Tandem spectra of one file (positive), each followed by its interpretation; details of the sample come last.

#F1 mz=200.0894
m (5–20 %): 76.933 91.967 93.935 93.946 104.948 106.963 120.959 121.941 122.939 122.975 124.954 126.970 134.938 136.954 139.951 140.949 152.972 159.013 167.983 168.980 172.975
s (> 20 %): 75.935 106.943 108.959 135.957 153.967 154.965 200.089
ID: Reads as inorganic or metal-containing ion. RT 867 s.

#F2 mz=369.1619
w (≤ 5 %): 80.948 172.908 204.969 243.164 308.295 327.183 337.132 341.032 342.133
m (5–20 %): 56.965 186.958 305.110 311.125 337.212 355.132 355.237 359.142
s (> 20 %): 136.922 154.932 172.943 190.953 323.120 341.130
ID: Precursor loses C2H4 to 341.130, C2H6O to 323.120. Formula: undetermined. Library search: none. RT 868 s.

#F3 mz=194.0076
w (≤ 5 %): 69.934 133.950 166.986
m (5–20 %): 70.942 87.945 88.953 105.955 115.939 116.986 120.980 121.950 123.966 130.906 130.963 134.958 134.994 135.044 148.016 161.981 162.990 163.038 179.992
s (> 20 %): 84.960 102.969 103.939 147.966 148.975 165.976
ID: Reads as inorganic or metal-containing ion. RT 868 s.

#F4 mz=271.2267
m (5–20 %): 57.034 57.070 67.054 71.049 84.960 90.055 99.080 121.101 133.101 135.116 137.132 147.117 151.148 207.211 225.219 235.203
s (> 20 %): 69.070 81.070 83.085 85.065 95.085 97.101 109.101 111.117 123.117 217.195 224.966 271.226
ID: C16H31O3+; most likely C16H30O3 as [M+H]+. No structure assigned. RT 868 s.
Assigned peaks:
- m/z 271.226 C16H31O3+ precursor
- m/z 217.195 C16H25+ (loss of 3 H2O)
- m/z 207.211 C15H27+ (loss of CH2O2 + H2O)
- m/z 151.148 C11H19+
- m/z 147.117 C11H15+
- m/z 137.132 C10H17+
- m/z 135.116 C10H15+
- m/z 133.101 C10H13+
- m/z 123.117 C9H15+
- m/z 121.101 C9H13+
- m/z 111.117 C8H15+
- m/z 109.101 C8H13+
- m/z 99.080 C6H11O+
- m/z 97.101 C7H13+
- m/z 95.085 C7H11+
- m/z 85.065 C5H9O+
- m/z 83.085 C6H11+
- m/z 81.070 C6H9+
- m/z 71.049 C4H7O+
- m/z 69.070 C5H9+
- m/z 67.054 C5H7+
- m/z 57.070 C4H9+
- m/z 57.034 C3H5O+

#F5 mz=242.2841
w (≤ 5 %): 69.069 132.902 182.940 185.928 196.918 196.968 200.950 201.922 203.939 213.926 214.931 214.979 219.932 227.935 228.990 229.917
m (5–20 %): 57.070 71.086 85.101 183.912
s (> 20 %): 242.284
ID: Composition C16H36N+; not identified further. Class: Organonitrogen compounds. A better scan would help confirm this. RT 869 s.
Assigned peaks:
- m/z 242.284 C16H36N+ precursor
- m/z 85.101 C6H13+
- m/z 71.086 C5H11+
- m/z 57.070 C4H9+

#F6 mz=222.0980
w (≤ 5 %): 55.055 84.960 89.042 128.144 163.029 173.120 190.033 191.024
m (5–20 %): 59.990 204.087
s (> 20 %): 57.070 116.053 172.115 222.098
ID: [M+H]+ of C9H19NOS2; best candidate, uncertain: hydroxy N,N-dibutylcarbamodithioate, CCCCN(CCCC)C(=S)SO. Class: Organonitrogen compounds. RT 871 s.
Possible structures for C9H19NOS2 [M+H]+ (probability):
- hydroxy N,N-dibutylcarbamodithioate, CCCCN(CCCC)C(=S)SO 60%
- something else 40%
Assigned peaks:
- m/z 222.098 C9H20NOS2+ precursor
- m/z 204.087 C9H18NS2+ (loss of H2O)
- m/z 172.115 C9H18NS+ (loss of H2OS)
- m/z 116.053 C5H10NS+
- m/z 59.990 CH2NS+
- m/z 57.070 C4H9+

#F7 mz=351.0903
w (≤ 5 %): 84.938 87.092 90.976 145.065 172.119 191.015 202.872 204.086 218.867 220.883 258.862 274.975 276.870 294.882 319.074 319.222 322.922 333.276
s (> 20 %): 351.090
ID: Formula: undetermined. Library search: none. RT 871 s.

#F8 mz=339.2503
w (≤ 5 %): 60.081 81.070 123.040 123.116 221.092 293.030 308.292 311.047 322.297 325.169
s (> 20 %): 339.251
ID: Best ion formula, uncertain: C18H36NaO4+. This ion alone may not settle the call. RT 872 s.

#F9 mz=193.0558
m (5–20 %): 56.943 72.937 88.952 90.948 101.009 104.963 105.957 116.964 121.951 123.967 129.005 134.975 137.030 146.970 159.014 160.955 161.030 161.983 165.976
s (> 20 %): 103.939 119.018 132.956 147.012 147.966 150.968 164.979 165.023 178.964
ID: Precursor loses C2H4 to 165.023, CH4O to 161.030. Formula: undetermined. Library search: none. RT 873 s.

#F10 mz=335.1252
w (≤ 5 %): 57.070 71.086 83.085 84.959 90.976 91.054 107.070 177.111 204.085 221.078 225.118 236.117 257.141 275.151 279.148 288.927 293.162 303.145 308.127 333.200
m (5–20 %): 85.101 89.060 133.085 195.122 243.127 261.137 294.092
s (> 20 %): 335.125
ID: Formula: undetermined. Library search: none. RT 873 s.

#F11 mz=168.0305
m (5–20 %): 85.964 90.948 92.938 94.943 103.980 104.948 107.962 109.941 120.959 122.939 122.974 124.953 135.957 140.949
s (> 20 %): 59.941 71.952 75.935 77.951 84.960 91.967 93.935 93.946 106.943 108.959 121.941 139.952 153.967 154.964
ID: Reads as inorganic or metal-containing ion. RT 874 s.

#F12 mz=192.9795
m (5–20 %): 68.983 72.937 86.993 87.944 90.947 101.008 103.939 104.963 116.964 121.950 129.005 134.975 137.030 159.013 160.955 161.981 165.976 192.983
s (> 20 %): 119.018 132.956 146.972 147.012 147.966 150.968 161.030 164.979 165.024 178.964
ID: Reads as inorganic or metal-containing ion. RT 876 s.

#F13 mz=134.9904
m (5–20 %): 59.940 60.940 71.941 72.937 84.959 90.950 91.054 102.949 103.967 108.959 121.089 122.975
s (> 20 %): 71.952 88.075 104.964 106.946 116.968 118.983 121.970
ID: Reads as inorganic or metal-containing ion. RT 877 s.

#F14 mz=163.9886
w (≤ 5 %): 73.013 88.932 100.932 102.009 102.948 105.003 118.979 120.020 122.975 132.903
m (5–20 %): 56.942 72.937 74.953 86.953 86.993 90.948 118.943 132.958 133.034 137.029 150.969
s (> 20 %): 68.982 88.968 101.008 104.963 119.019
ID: Reads as inorganic or metal-containing ion. RT 877 s.

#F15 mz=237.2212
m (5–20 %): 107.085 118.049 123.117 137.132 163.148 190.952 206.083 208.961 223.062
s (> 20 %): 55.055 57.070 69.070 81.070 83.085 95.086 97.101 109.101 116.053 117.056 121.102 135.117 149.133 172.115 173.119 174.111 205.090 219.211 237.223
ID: Precursor loses H2O to 219.211. Formula: undetermined. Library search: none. RT 879 s.

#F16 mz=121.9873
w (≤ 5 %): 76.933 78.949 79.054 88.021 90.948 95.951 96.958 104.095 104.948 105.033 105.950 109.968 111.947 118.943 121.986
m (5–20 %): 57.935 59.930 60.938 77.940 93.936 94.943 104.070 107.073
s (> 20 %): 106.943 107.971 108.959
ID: Reads as inorganic or metal-containing ion. RT 879 s.

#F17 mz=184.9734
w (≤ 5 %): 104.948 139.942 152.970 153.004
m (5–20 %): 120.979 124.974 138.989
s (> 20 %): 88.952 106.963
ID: Reads as inorganic or metal-containing ion. RT 880 s.

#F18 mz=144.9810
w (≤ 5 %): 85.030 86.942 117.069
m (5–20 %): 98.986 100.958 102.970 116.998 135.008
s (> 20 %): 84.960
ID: Reads as inorganic or metal-containing ion. RT 880 s.

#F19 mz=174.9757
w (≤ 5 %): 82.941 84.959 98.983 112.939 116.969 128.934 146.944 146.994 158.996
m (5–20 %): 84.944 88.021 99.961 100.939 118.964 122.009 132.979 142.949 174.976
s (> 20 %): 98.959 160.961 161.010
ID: Reads as inorganic or metal-containing ion. RT 881 s.

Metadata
Species named by the depositors: Mus musculus
Mass spectrometer: Q Exactive HF
Data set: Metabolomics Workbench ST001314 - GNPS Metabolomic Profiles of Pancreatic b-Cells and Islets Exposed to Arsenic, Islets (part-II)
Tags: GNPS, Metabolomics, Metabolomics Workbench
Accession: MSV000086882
